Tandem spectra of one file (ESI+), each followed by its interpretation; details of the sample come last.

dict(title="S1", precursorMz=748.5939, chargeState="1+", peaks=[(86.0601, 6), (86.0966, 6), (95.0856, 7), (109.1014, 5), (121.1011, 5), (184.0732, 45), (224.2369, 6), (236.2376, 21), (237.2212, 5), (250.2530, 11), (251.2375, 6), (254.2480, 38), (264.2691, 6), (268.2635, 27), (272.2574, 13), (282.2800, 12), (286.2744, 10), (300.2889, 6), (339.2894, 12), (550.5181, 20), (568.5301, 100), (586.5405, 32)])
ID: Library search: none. Formula: undetermined. Losses from the precursor: C6H10O5 to 586.5405, C6H12O6 to 568.5301. By mass alone: 109.1014 C8H13+, 95.0856 C7H11+, 86.0966 C5H12N+, 86.0601 C4H8NO+. tR 9.8 min.

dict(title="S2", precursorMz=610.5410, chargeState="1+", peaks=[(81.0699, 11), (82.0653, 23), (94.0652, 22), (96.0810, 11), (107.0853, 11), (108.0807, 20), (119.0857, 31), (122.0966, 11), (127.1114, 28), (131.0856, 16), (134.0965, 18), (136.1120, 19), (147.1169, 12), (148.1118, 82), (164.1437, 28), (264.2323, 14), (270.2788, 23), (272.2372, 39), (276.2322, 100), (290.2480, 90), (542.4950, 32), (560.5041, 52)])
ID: Ion formula probably C37H72NO5+. tR 9.9 min.
Annotated peaks: 560.5041: C36H66NO3+ loss of CH6O2 | 542.4950: C36H64NO2+ loss of CH8O3 | 290.2480: C19H32NO+ | 276.2322: C18H30NO+ | 272.2372: C19H30N+ | 270.2788: C17H36NO+ | 264.2323: C17H30NO+ | 164.1437: C11H18N+ | 148.1118: C10H14N+ | 147.1169: C11H15+ | 136.1120: C9H14N+ | 134.0965: C9H12N+ | 131.0856: C10H11+ | 127.1114: C8H15O+ | 122.0966: C8H12N+ | 119.0857: C9H11+ | 108.0807: C7H10N+ | 107.0853: C8H11+ | 96.0810: C6H10N+ | 94.0652: C6H8N+ | 82.0653: C5H8N+ | 81.0699: C6H9+

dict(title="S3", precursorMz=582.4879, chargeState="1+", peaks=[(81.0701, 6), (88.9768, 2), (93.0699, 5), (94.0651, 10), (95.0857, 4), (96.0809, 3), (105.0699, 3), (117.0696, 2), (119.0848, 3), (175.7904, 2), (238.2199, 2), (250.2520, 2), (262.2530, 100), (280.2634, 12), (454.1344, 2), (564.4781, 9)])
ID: Likely the lipid Cer 38:6;O3 (C38H65NO4, [M+H-H2O]+). tR 9.9 min.
Annotated peaks: 564.4781: C38H62NO2+ loss of H2O | 280.2634: C18H34NO+ | 262.2530: C18H32N+ | 94.0651: C6H8N+ | 93.0699: C7H9+ | 81.0701: C6H9+

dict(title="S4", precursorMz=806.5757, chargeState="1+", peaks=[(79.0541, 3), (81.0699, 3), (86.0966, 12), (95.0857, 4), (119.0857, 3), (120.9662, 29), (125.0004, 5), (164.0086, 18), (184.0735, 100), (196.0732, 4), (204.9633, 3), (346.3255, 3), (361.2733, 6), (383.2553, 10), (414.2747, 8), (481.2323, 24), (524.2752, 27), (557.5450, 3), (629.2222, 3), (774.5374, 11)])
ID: Tentatively the lipid PC 38:6 (C46H80NO8P, [M+H]+). tR 10.0 min.
Annotated peaks: 524.2752: C27H43NO7P+ | 481.2323: C25H38O7P+ | 383.2553: C18H40O6P+ | 361.2733: C23H37O3+ | 184.0735: C5H15NO4P+ | 125.0004: C2H6O4P+ | 86.0966: C5H12N+

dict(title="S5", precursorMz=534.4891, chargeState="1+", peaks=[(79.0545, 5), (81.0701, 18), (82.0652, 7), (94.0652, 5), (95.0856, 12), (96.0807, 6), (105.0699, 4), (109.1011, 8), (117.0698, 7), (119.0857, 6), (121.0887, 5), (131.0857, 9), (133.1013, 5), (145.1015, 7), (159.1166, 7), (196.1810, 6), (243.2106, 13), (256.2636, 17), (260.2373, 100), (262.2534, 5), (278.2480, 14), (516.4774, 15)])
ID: Tentatively the lipid Cer 34:3;O2 (C34H63NO3, [M+H]+). tR 10.4 min.
Annotated peaks: 516.4774: C34H62NO2+ loss of H2O | 278.2480: C18H32NO+ | 262.2534: C18H32N+ | 260.2373: C18H30N+ | 256.2636: C16H34NO+ | 243.2106: C18H27+ | 159.1166: C12H15+ | 145.1015: C11H13+ | 133.1013: C10H13+ | 131.0857: C10H11+ | 119.0857: C9H11+ | 117.0698: C9H9+ | 109.1011: C8H13+ | 105.0699: C8H9+ | 96.0807: C6H10N+ | 95.0856: C7H11+ | 94.0652: C6H8N+ | 82.0652: C5H8N+ | 81.0701: C6H9+ | 79.0545: C6H7+

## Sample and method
Organism or sample type: Tunicata
Acquired on: 6545 Q-TOF LC/MS
Preparation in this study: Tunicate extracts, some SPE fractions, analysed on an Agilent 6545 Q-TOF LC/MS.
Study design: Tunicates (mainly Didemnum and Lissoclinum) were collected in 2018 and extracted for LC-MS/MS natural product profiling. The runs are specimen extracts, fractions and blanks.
Method: Agilent 6545 Q-TOF LC/MS
Material: tunicate
Data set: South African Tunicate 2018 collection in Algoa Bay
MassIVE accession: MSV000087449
